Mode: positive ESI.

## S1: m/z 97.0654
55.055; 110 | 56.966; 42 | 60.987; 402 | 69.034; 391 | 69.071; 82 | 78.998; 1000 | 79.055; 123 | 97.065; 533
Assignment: Composition C6H9O+; not identified further. This scan alone may not settle the call. RT = 7.8 min

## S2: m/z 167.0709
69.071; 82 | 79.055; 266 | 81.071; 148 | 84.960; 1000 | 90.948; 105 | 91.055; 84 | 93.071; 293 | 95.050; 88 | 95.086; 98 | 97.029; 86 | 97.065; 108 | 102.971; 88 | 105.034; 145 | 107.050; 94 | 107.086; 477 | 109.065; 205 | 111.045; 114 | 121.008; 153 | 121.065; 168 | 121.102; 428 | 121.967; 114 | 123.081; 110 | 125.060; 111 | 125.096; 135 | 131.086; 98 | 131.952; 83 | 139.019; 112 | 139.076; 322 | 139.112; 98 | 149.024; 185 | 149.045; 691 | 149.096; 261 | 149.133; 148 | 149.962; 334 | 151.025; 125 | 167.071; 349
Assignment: C9H11O3+; most likely C9H10O3 as [M+H]+. No structure assigned. RT = 7.8 min

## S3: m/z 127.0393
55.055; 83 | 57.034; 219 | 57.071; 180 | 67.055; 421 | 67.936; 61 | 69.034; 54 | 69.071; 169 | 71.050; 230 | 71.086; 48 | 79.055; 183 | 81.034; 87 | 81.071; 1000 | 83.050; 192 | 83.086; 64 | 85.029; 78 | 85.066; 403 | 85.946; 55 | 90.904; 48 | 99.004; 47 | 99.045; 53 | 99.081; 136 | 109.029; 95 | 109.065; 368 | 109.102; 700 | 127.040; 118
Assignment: Tentative composition C6H7O3+. Much of the strong signal is not assigned to this ion. RT = 7.8 min

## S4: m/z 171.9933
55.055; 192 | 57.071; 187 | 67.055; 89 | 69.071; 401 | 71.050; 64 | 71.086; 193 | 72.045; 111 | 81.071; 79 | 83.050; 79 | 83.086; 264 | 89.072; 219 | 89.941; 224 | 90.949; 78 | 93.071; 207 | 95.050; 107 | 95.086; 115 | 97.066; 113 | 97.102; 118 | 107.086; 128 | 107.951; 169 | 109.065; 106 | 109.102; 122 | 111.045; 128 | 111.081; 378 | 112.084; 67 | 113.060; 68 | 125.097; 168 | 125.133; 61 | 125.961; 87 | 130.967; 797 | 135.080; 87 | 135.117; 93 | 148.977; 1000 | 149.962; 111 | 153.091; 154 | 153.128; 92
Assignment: No confident formula. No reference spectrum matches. RT = 7.8 min

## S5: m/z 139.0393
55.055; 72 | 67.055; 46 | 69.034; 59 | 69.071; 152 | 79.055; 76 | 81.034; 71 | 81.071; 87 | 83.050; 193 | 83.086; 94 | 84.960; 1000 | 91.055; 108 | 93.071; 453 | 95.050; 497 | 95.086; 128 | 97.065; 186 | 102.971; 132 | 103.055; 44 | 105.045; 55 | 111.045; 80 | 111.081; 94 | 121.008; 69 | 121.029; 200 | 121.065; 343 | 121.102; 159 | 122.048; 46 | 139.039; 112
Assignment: C7H7O3+; most likely C7H6O3 as [M+H]+. No structure assigned. Much of the strong signal is not assigned to this ion. RT = 7.9 min

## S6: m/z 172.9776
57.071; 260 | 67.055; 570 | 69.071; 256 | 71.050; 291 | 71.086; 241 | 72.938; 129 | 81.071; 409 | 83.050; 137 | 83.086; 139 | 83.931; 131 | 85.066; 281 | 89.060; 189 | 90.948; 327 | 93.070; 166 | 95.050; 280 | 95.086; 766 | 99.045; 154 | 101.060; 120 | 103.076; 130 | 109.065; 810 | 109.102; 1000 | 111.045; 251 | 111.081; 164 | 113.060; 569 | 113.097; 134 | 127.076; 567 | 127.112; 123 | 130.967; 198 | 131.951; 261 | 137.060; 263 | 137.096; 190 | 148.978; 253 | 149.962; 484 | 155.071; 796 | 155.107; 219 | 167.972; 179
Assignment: Neutral losses: C2H2O to 130.967. No confident formula. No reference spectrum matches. RT = 7.9 min

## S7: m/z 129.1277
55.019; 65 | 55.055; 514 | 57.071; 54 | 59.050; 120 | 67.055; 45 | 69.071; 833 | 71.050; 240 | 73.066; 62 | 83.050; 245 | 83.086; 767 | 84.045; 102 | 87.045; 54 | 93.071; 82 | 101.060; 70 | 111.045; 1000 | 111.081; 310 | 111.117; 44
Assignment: C8H17O+; most likely C8H16O as [M+H]+. No structure assigned. RT = 7.9 min.
Chance of each structure for C8H16O [M+H]+: 0.11 1-Octen-3-ol, C=CC(O)CCCCC; 0.03 3,4-dimethylhexanal, CCC(C)C(C)CC=O; 0.86 not listed
Assigned peaks: 55.055 = C4H7+ loss of C4H10O; 57.071 = C4H9+ loss of C4H8O; 59.050 = C3H7O+ loss of C5H10; 67.055 = C5H7+ loss of C3H10O; 69.071 = C5H9+ loss of C3H8O; 71.050 = C4H7O+ loss of C4H10; 73.066 = C4H9O+ loss of C4H8; 83.086 = C6H11+ loss of C2H6O; 111.117 = C8H15+ loss of H2O

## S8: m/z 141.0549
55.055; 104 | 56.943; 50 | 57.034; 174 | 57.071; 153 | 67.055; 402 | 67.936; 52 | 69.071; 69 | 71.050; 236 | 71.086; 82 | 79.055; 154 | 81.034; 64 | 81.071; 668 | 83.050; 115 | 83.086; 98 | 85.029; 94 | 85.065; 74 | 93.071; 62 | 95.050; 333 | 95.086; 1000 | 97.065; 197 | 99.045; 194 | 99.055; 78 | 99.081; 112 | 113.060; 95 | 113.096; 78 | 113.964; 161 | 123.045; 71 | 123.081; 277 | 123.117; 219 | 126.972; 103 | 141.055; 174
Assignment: Composition C7H9O3+; not identified further. RT = 7.9 min.
Assigned peaks: 55.055 = C4H7+ loss of C3H2O3; 57.034 = C3H5O+ loss of C4H4O2; 57.071 = C4H9+ loss of C3O3; 67.055 = C5H7+ loss of C2H2O3; 69.071 = C5H9+ loss of C2O3; 71.050 = C4H7O+ loss of C3H2O2; 79.055 = C6H7+ loss of CH2O3; 81.034 = C5H5O+ loss of C2H4O2; 83.050 = C5H7O+ loss of C2H2O2; 85.029 = C4H5O2+ loss of C3H4O; 85.065 = C5H9O+ loss of C2O2; 95.050 = C6H7O+ loss of CH2O2; 97.065 = C6H9O+ loss of CO2; 99.045 = C5H7O2+ loss of C2H2O; 113.060 = C6H9O2+ loss of CO; 123.045 = C7H7O2+ loss of H2O; 141.055 = precursor

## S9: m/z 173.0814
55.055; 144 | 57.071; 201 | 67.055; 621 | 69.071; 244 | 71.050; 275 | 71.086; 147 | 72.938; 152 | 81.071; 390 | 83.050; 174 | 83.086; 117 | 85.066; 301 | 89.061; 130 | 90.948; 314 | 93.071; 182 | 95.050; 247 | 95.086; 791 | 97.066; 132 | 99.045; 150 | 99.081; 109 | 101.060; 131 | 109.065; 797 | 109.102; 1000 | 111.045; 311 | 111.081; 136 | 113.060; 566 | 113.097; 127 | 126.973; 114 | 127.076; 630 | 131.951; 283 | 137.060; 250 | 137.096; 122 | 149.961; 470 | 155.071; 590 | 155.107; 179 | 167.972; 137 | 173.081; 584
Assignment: Composition C8H13O4+; not identified further. RT = 7.9 min.
Assigned peaks: 55.055 = C4H7+; 57.071 = C4H9+; 67.055 = C5H7+; 69.071 = C5H9+; 71.050 = C4H7O+; 71.086 = C5H11+; 81.071 = C6H9+ loss of C2H4O4; 83.050 = C5H7O+ loss of C3H6O3; 83.086 = C6H11+ loss of C2H2O4; 85.066 = C5H9O+ loss of C3H4O3; 89.061 = C4H9O2+ loss of C4H4O2; 93.071 = C7H9+ loss of CH4O4; 95.050 = C6H7O+ loss of C2H6O3; 95.086 = C7H11+ loss of CH2O4; 97.066 = C6H9O+ loss of C2H4O3; 99.045 = C5H7O2+ loss of C3H6O2; 99.081 = C6H11O+ loss of C2H2O3; 101.060 = C5H9O2+ loss of C3H4O2; 109.065 = C7H9O+ loss of CH2O2 + H2O; 111.045 = C6H7O2+ loss of C2H6O2; 111.081 = C7H11O+ loss of CH2O3; 113.060 = C6H9O2+ loss of C2H4O2; 127.076 = C7H11O2+ loss of CH2O2; 137.060 = C8H9O2+ loss of 2 H2O; 155.071 = C8H11O3+ loss of H2O; 173.081 = precursor

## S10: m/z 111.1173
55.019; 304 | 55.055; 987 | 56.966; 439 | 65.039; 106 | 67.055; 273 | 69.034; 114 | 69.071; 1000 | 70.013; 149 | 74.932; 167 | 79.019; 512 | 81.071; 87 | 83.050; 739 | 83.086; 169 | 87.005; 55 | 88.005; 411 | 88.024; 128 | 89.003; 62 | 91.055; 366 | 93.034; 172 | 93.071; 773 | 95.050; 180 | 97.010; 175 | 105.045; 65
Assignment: Composition C8H15+; not identified further. RT = 8.0 min

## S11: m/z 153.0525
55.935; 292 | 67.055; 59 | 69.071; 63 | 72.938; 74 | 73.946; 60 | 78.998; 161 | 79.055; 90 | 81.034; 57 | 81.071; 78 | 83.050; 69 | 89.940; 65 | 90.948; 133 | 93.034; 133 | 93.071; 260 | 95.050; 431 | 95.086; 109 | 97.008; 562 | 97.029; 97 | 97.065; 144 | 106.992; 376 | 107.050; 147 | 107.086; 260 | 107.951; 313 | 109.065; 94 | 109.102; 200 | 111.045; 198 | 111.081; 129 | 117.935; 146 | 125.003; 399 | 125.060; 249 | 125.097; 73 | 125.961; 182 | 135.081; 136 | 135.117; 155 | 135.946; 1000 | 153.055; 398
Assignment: C6H10NaO3+; most likely C6H10O3 as [M+Na]+. No structure assigned. Much of the strong signal is not assigned to this ion. RT = 8.0 min

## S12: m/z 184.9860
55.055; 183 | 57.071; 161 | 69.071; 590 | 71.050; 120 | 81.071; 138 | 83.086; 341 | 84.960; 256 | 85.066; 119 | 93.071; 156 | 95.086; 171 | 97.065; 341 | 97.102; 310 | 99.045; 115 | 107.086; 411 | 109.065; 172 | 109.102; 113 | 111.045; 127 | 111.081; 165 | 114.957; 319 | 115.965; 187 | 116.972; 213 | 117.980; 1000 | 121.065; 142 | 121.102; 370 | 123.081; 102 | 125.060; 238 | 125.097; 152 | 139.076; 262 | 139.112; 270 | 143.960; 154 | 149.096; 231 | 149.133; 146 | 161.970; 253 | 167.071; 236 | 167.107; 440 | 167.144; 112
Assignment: Reads as inorganic or metal-containing ion. This scan alone may not settle the call. RT = 8.0 min

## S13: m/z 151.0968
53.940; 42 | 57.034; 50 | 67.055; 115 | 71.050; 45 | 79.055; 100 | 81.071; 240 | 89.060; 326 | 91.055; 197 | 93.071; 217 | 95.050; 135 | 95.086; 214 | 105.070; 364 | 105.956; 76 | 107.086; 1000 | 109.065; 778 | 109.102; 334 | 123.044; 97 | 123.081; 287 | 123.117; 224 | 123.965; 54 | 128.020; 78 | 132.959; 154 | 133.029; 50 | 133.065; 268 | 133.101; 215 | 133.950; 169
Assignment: C6H15O4+; most likely C6H14O4 as [M+H]+. No structure assigned. Much of the strong signal is not assigned to this ion. RT = 8.0 min

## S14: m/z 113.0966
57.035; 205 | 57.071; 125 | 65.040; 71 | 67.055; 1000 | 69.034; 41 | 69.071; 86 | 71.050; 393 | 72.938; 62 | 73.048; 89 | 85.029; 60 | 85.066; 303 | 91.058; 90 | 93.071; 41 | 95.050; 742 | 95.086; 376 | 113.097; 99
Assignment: C7H13O+; most likely C7H12O as [M+H]+. No structure assigned. RT = 8.0 min.
Chance of each structure for C7H12O [M+H]+: 0.25 4-Heptenal, CCC=CCCC=O; 0.07 2-methylcyclohexanone, CC1CCCCC1=O; 0.05 1-Hepten-3-one, C=CC(=O)CCCC; 0.03 1,6-Heptadien-4-ol, C=CCC(O)CC=C; 0.60 not listed
Assigned peaks: 57.035 = C3H5O+ loss of C4H8; 57.071 = C4H9+ loss of C3H4O; 65.040 = C5H5+ loss of C2H8O; 67.055 = C5H7+ loss of C2H6O; 69.034 = C4H5O+ loss of C3H8; 69.071 = C5H9+ loss of C2H4O; 71.050 = C4H7O+ loss of C3H6; 85.066 = C5H9O+ loss of C2H4; 95.086 = C7H11+ loss of H2O; 113.097 = precursor

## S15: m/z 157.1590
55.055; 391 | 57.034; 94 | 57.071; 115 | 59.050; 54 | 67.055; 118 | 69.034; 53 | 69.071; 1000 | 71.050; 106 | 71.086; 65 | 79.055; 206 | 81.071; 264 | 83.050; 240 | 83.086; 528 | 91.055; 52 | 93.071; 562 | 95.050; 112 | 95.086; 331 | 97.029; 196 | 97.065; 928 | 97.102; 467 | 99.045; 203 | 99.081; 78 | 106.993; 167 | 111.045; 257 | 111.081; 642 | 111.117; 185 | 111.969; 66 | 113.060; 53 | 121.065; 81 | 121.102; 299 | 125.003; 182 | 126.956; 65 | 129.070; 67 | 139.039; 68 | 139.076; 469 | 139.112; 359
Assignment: C10H21O+; most likely C10H20O as [M+H]+. No structure assigned. Much of the strong signal is not assigned to this ion. RT = 8.0 min

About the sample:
Source given for the study: C57BL/6
Mass spectrometer: Q-Exactive
Preparation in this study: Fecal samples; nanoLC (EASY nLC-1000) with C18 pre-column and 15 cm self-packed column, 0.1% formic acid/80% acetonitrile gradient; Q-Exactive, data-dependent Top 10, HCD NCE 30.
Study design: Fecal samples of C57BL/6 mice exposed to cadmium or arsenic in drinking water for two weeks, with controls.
Method: nanoLC Q-Exactive positive DDA
Dataset: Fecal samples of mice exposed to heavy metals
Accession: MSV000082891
